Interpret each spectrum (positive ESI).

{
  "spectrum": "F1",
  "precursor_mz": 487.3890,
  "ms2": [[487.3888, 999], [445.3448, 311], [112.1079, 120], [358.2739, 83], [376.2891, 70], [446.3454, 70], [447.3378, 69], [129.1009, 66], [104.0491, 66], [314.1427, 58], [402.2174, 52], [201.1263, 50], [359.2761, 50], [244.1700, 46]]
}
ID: [M]+ of C30H51N2O3; best candidate, uncertain: C=CC[N+]1(C2CC3C4CCC5CC(O)C(N6CCOCC6)CC5(C)C4CCC3(C)C2O)CCCC1. Confidence 0.60. Retention 4.0 min.
Structure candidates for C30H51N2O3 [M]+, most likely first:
C=CC[N+]1(C2CC3C4CCC5CC(O)C(N6CCOCC6)CC5(C)C4CCC3(C)C2O)CCCC1, p=0.60
other, p=0.40
Annotated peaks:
104.0491 C7H6N+
129.1009 C6H13N2O+
201.1263 C14H17O+
244.1700 C16H22NO+
358.2739 C23H36NO2+
359.2761 C27H35+
376.2891 C23H38NO3+
445.3448 C27H45N2O3+
487.3888 C30H51N2O3+ precursor

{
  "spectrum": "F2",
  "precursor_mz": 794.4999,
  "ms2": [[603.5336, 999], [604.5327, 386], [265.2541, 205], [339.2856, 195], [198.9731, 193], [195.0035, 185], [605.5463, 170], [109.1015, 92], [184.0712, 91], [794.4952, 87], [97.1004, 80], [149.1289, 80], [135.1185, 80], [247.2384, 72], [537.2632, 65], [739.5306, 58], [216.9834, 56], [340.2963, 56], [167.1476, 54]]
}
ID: By mass alone: 135.1185 C10H15+, 97.1004 C7H13+. No formula scored well. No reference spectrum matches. Retention 13.8 min.

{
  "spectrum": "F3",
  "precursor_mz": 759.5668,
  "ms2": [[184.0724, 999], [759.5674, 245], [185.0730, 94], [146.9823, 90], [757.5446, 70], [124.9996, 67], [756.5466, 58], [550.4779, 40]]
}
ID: Likely the lipid PC 34:2 (C42H80NO8P, [M+H]+). What was isolated is the M+1 isotope of that ion. Confidence 0.73. Retention 16.7 min.

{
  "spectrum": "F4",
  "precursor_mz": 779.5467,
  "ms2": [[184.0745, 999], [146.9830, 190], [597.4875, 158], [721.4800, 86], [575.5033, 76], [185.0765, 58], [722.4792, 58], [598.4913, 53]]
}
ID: Ion formula probably C44H77NO8P+. What was isolated is the M+1 isotope of that ion. Confidence 0.51. Retention 17.1 min.

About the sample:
Organism or sample type: Homo sapiens
MS platform: maXis
Preparation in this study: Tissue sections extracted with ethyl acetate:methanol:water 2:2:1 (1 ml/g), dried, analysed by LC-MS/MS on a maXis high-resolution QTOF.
Material: lung tissue
Extract: ethyl acetate:methanol:water 2:2:1
Clinical group: cystic fibrosis
Dataset: Cystic Fibrosis Human lung tissue
Accession: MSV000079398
